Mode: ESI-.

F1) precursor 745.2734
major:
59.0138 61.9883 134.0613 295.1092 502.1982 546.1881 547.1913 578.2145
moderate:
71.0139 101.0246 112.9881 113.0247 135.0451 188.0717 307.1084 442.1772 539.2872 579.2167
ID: Fragments with one fitting formula: 113.0247 C5H5O3-, 101.0246 C4H5O3-, 71.0139 C3H3O2-, 59.0138 C2H3O2-. Energy setting: 27.5.

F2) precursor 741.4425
major:
59.0138 [C2H3O2-] 71.0138 [C3H3O2-] 637.4325 [C36H61O9-]
moderate:
61.9883 73.0296 [C3H5O2-] 85.0296 [C4H5O2-] 87.0089 [C3H3O3-] 87.0451 [C4H7O2-] 88.9881 [C2HO4-] 101.0244 [C4H5O3-] 112.9883 [C4HO4-] 113.0248 [C5H5O3-] 135.0454 [C8H7O2-] 159.1028 [C8H15O3-] 201.1494 [C11H21O3-] 638.4371 655.4451 [C36H63O10-] 697.4583
ID: Best ion formula, uncertain: C39H65O13-. Estimated probability 0.83. Energy setting: 27.5.

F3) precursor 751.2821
major:
150.0323 [C8H6O3-•] 218.0945 [C13H14O3-•] 233.1181 [C14H17O3-] 385.1657 [C22H25O6-] 547.2188 [C28H35O11-]
moderate:
59.0138 [C2H3O2-] 61.9883 163.0400 [C9H7O3-] 165.0556 [C9H9O3-] 192.0793 204.0792 [C12H12O3-•] 217.0867 [C13H13O3-] 219.1019 370.1418 386.1694 548.2206 589.2303 [C30H37O12-] 751.2797 [precursor]
ID: Best ion formula, uncertain: C36H47O17-. Estimated probability 0.61. Energy setting: 27.5.

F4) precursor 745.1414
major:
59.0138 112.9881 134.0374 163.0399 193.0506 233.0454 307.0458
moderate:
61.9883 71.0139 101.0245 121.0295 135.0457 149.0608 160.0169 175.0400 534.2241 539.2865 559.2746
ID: Fragments with one fitting formula: 121.0295 C7H5O2-, 101.0245 C4H5O3-, 71.0139 C3H3O2-, 59.0138 C2H3O2-. Energy setting: 27.5.

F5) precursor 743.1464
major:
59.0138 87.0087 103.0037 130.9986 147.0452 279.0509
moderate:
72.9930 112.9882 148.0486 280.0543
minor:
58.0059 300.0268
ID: Fragments with one fitting formula: 103.0037 C3H3O4-, 87.0087 C3H3O3-, 72.9930 C2HO3-, 59.0138 C2H3O2-. Energy setting: 27.5.

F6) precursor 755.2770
major:
123.0453 [C7H7O2-] 152.0116 [C7H4O4-•] 167.0350 [C8H7O4-]
moderate:
108.0217
minor:
59.0138 135.0451 168.0385
ID: Best ion formula, uncertain: C35H47O18-. Estimated probability 0.76. Energy setting: 27.5.

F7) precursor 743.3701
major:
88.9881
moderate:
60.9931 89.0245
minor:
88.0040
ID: Tentative formulas, best first: C46H51N2O7- 0.39. Fragments with one fitting formula: 89.0245 C3H5O3-. Energy setting: 27.5.

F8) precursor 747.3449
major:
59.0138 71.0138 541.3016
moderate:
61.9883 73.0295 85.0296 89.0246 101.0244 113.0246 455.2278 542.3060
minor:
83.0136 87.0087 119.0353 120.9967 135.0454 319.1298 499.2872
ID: Fragments with one fitting formula: 113.0246 C5H5O3-, 101.0244 C4H5O3-, 89.0246 C3H5O3-, 85.0296 C4H5O2-, 73.0295 C3H5O2-, 71.0138 C3H3O2-, 59.0138 C2H3O2-. Energy setting: 27.5.

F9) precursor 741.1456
major:
121.0296 [C7H5O2-] 165.0193 [C8H5O4-]
moderate:
61.9883 357.0615
minor:
166.0227 741.1454 [precursor]
ID: Best ion formula, uncertain: C38H29O16-. Estimated probability 0.80. Energy setting: 27.5.

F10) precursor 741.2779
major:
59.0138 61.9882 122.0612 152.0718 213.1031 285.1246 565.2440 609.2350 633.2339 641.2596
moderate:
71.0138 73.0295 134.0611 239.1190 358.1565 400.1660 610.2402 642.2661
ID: Fragments with one fitting formula: 152.0718 C8H10NO2-, 134.0611 C8H8NO-, 122.0612 C7H8NO-, 73.0295 C3H5O2-, 71.0138 C3H3O2-, 59.0138 C2H3O2-. Energy setting: 27.5.

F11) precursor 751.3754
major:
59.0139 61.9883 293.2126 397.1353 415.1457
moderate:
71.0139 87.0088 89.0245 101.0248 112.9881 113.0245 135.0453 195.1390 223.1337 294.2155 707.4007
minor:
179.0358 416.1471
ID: Fragments with one fitting formula: 113.0245 C5H5O3-, 101.0248 C4H5O3-, 89.0245 C3H5O3-, 87.0088 C3H3O3-, 71.0139 C3H3O2-, 59.0139 C2H3O2-. Energy setting: 27.5.

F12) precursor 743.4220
major:
171.1028 [C9H15O3-] 293.2122 [C18H29O3-]
moderate:
59.0138 [C2H3O2-] 61.9884 172.1062 235.0819 253.0932 [C9H17O8-] 275.2009 294.2157
minor:
71.0138 141.0170 195.1390
ID: Best ion formula, uncertain: C38H63O14-. Estimated probability 0.80. Energy setting: 27.5.

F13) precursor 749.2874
major:
57.0345 [C3H5O-] 59.0138 [C2H3O2-] 561.2552 [C26H41O13-] 562.2587
moderate:
71.0139 [C3H3O2-] 73.0295 [C3H5O2-] 89.0245 [C3H5O3-] 99.0088 [C4H3O3-] 99.0452 [C5H7O2-] 101.0245 [C4H5O3-] 113.0247 [C5H5O3-] 123.0816 [C8H11O-] 143.0351 [C6H7O4-] 161.0455 [C6H9O5-] 207.1389 [C13H19O2-] 501.2350 [C24H37O11-] 519.2443 543.2449 [C26H39O12-]
ID: Best ion formula, uncertain: C33H49O19-. Estimated probability 0.76. Energy setting: 27.5.

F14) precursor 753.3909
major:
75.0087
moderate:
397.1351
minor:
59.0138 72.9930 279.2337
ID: Tentative formulas, best first: C35H61O17- 0.81; C48H53N2O6- 0.09. If C35H61O17-: fragment formulas: 397.1351 C15H25O12-, 75.0087 C2H3O3-. Energy setting: 27.5.

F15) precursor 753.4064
major:
197.1183 [C11H17O3-] 753.4081 [precursor]
moderate:
59.0138 [C2H3O2-] 61.9884 71.0138 [C3H3O2-] 88.9881 [C2HO4-] 101.0243 [C4H5O3-] 171.1029 [C9H15O3-] 179.1078 [C11H15O2-] 198.1217 209.1186 [C12H17O3-] 253.0931 [C9H17O8-] 271.0245 293.2121 [C18H29O3-] 299.0190 315.0516 [C16H11O7-]
minor:
75.0089 [C2H3O3-] 195.1393 [C12H19O2-]
ID: Best ion formula, uncertain: C39H61O14-. Estimated probability 0.56. Energy setting: 27.5.

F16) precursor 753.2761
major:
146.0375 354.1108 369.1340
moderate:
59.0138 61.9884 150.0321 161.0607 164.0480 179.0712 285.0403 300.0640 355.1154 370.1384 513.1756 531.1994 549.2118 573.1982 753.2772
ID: Fragments with one fitting formula: 59.0138 C2H3O2-. Energy setting: 27.5.

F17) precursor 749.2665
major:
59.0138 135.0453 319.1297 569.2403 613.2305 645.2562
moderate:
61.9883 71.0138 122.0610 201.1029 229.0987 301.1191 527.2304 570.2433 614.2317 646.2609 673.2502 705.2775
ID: Losses from the precursor: CO2 to 705.2775. Fragments with one fitting formula: 122.0610 C7H8NO-, 71.0138 C3H3O2-, 59.0138 C2H3O2-. Energy setting: 27.5.

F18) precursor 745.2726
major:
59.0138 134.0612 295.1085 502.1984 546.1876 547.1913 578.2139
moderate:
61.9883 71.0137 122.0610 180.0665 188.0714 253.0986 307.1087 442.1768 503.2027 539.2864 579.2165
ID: Fragments with one fitting formula: 134.0612 C8H8NO-, 71.0137 C3H3O2-, 59.0138 C2H3O2-. Energy setting: 27.5.

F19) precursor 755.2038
major:
108.0218 [C6H4O2-•] 109.0297 [C6H5O2-] 152.0115 [C7H4O4-•] 417.1036 485.0935
moderate:
59.0138 [C2H3O2-] 151.0401 [C8H7O3-] 153.0194 [C7H5O4-] 241.0717 [C11H13O6-] 418.1070 441.1039 [C19H21O12-] 486.0976
minor:
71.0138 [C3H3O2-] 163.0401 [C9H7O3-] 177.0197 [C9H5O4-] 181.0506 [C9H9O4-] 285.0614 755.2008 [precursor]
ID: C33H39O20-; most likely C33H40O20 as [M-H]-. No structure assigned. Estimated probability 0.79. Energy setting: 27.5.

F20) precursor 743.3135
major:
59.0138 [C2H3O2-]
moderate:
71.0139 [C3H3O2-] 85.0296 [C4H5O2-] 101.0244 [C4H5O3-] 269.1027 311.1138 [C15H19O7-] 387.2029 [C19H31O8-]
minor:
73.0295 [C3H5O2-] 113.0244 [C5H5O3-] 161.0456 [C6H9O5-]
ID: Best ion formula, uncertain: C35H51O17-. Estimated probability 0.83. Energy setting: 27.5.

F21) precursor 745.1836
major:
124.0166 [C6H4O3-•] 149.9959 167.0350 [C8H7O4-] 168.0064 [C7H4O5-•] 745.1832 [precursor]
moderate:
108.0218 123.0088 123.0450 [C7H7O2-] 125.0247 [C6H5O3-] 152.0116 [C7H4O4-•] 169.0137 583.1287
minor:
95.0136 151.0039 301.0559
ID: Best ion formula, uncertain: C31H37O21-. Estimated probability 0.54. Energy setting: 27.5.

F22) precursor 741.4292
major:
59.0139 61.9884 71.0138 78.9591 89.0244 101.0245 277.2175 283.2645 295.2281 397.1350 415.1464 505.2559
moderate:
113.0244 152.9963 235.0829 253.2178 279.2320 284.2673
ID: Fragments with one fitting formula: 113.0244 C5H5O3-, 101.0245 C4H5O3-, 89.0244 C3H5O3-, 71.0138 C3H3O2-, 59.0139 C2H3O2-. Often a marker: 89.0244 (lactate); isomers are possible. Energy setting: 27.5.

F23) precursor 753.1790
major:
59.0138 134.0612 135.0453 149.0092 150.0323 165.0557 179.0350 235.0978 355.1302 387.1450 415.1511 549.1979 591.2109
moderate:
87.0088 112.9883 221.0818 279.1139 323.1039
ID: Fragments with one fitting formula: 134.0612 C8H8NO-, 87.0088 C3H3O3-, 59.0138 C2H3O2-. Energy setting: 27.5.

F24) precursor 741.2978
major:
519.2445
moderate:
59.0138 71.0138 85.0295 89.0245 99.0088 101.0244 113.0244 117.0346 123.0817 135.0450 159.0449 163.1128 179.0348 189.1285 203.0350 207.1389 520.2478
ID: Best ion formula, uncertain: C35H49O17-. Energy setting: 27.5.

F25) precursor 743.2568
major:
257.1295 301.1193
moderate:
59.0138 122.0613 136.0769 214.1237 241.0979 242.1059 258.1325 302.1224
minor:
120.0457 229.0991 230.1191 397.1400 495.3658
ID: Fragments with one fitting formula: 136.0769 C8H10NO-, 122.0613 C7H8NO-, 59.0138 C2H3O2-. Energy setting: 27.5.

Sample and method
Study organism: Pterocarpus macrocarpus
Acquired on: Q Exactive
Data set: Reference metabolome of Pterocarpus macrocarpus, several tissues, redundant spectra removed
